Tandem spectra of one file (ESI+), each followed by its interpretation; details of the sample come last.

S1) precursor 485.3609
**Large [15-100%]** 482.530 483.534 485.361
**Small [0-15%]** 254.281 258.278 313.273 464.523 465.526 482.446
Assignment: Best ion formula, uncertain: C29H50NaO4+. Another ion of the same compound would help confirm this. Retention time: 11.9 min.

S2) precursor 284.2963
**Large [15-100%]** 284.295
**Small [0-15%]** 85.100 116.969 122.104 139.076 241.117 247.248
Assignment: Best ion formula, uncertain: C18H38NO+. Retention time: 11.9 min.

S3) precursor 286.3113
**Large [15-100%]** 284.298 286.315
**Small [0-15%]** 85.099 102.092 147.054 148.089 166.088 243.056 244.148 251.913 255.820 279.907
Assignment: Formula candidates: C18H40NO+ (36% of fragment height). Retention time: 11.9 min.

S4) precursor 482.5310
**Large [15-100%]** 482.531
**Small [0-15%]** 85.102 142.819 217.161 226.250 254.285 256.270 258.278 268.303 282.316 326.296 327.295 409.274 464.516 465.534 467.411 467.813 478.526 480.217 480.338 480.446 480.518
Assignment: Formula candidates: C32H68NO+ (48% of fragment height). Top candidate: [M+H]+ of C32H67NO. Assuming C32H68NO+: main product ions: 464.516 C32H66N+, 282.316 C19H40N+, 268.303 C18H38N+, 258.278 C16H36NO+, 254.285 C17H36N+, 85.102 C6H13+. Retention time: 11.9 min.

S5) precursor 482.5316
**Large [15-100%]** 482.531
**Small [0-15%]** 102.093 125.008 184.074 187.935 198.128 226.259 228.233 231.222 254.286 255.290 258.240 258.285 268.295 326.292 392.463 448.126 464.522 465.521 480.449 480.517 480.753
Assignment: Precursor loses H2O to 464.522. Formula candidates: C32H68NO+ (40% of fragment height). Top candidate: [M+H]+ of C32H67NO. Assuming C32H68NO+: fragments: 464.522 C32H66N+, 254.286 C17H36N+, 228.233 C14H30NO+. Retention time: 12.0 min.

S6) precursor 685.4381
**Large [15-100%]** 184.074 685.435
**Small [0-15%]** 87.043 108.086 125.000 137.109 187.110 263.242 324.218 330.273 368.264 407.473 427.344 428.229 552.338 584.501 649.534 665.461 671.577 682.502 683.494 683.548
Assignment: Low-mass fragments fit 137.109 C8H13N2+, 87.043 C4H7O2+. Retention time: 12.0 min.

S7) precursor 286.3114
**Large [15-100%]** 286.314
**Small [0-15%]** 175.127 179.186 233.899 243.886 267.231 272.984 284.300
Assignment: Best ion formula, uncertain: C18H40NO+. A better scan would help confirm this. Retention time: 12.0 min.

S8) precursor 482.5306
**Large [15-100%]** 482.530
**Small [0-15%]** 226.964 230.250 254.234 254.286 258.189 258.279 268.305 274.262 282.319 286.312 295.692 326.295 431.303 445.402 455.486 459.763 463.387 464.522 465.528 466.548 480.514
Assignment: Reads as inorganic or metal-containing ion. A better scan would help confirm this. Retention time: 12.0 min.

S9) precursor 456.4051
**Large [15-100%]** 142.123 [C8H16NO+] 283.266 [C18H35O2+] 456.404 [C27H54NO4+ (precursor)]
**Small [0-15%]** 85.100 111.115 123.118 [C9H15+] 143.126 165.088 169.017 174.151 [C9H20NO2+] 175.136 228.232 [C14H30NO+] 283.051 284.267 285.267 314.283 413.257 453.333 454.076 454.353 454.466 454.498
Assignment: Best ion formula, uncertain: C27H54NO4+. Retention time: 12.0 min.

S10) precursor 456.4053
**Large [15-100%]** 142.123 [C8H16NO+] 174.151 283.262 [C18H35O2+] 356.316 [C21H42NO3+] 456.405 [C27H54NO4+ (precursor)]
**Small [0-15%]** 109.101 [C8H13+] 118.084 123.118 [C9H15+] 142.007 157.989 187.039 233.189 [C16H25O+] 237.117 237.228 274.322 283.230 284.258 [C17H34NO2+] 316.753 357.314 [C25H41O+] 399.040 420.072 454.502
Assignment: Best ion formula, uncertain: C27H54NO4+. Retention time: 12.0 min.

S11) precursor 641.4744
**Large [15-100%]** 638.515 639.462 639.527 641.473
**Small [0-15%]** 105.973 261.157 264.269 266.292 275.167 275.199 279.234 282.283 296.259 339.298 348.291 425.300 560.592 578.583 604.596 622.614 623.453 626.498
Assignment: Best ion formula, uncertain: C40H65O6+. A better scan would help confirm this. Retention time: 12.0 min.

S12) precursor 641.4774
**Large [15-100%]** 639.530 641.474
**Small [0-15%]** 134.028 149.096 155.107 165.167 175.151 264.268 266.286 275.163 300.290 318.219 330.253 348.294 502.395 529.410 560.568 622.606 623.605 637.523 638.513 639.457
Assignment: Best ion formula, uncertain: C40H65O6+. A better scan would help confirm this. Retention time: 12.1 min.

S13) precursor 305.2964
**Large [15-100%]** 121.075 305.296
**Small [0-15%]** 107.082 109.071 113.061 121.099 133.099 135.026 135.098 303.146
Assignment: Best ion formula, uncertain: C20H37N2+. A better scan would help confirm this. Retention time: 12.1 min.

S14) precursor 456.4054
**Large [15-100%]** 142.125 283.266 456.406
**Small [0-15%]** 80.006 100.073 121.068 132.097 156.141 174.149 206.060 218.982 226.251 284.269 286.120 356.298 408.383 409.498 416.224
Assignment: Best ion formula, uncertain: C27H54NO4+. Retention time: 12.1 min.

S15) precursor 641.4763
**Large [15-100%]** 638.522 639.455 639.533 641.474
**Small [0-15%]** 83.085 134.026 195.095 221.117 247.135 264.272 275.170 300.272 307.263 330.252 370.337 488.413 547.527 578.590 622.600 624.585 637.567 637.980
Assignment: Best ion formula, uncertain: C40H65O6+. A better scan would help confirm this. Retention time: 12.1 min.

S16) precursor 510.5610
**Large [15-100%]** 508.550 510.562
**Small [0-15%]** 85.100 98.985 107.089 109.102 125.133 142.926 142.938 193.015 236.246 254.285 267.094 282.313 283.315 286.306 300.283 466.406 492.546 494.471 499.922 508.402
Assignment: Best ion formula, uncertain: C34H72NO+. Retention time: 12.2 min.

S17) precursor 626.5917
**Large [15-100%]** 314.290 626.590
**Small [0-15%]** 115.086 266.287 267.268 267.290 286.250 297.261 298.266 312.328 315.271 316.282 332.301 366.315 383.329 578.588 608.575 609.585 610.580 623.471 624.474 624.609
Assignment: Precursor loses CH4S to 578.588. Low-mass fragments fit 115.086 C5H11N2O+. Retention time: 12.2 min.

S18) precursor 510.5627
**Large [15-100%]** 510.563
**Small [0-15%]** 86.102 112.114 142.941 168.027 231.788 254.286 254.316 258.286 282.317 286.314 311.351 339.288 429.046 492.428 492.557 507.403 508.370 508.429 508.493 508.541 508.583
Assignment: Best ion formula, uncertain: C34H72NO+. Retention time: 12.2 min.

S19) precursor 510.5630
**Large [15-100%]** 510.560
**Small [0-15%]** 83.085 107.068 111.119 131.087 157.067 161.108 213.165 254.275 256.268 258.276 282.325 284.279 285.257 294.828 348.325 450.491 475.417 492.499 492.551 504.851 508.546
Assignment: Precursor loses H2O to 492.551. Low-mass fragments fit 83.085 C6H11+. Retention time: 12.2 min.

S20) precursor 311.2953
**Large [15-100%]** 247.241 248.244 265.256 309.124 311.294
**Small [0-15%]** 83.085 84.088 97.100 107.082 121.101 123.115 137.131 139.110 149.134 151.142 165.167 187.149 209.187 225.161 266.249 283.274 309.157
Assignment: Ion formula C20H39O2+; adduct and structure open. Retention time: 12.3 min.

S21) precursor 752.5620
**Large [15-100%]** 175.135 184.075 233.176 [C12H25O4+] 361.276 [C23H37O3+] 363.292 [C23H39O3+] 392.293 484.289 611.542 [C39H72NaO3+] 613.556 [C39H74NaO3+] 627.530 749.624 752.558 [C41H80NNaO7P+ (precursor)]
**Small [0-15%]** 83.086 [C6H11+] 117.092 [C6H13O2+] 119.084 132.108 185.080 307.301 [C21H39O+] 362.282 418.303 607.555 612.548
Assignment: Best ion formula, uncertain: C41H80NNaO7P+. Class: Glycerophospholipids. Another ion of the same compound would help confirm this. Retention time: 12.3 min.

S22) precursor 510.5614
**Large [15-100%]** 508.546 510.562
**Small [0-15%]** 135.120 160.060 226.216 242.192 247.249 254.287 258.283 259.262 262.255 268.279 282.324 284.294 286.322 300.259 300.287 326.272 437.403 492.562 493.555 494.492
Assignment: Best ion formula, uncertain: C34H72NO+. Retention time: 12.4 min.

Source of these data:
Sample origin: Mus musculus
Mass spectrometer: maXis
Preparation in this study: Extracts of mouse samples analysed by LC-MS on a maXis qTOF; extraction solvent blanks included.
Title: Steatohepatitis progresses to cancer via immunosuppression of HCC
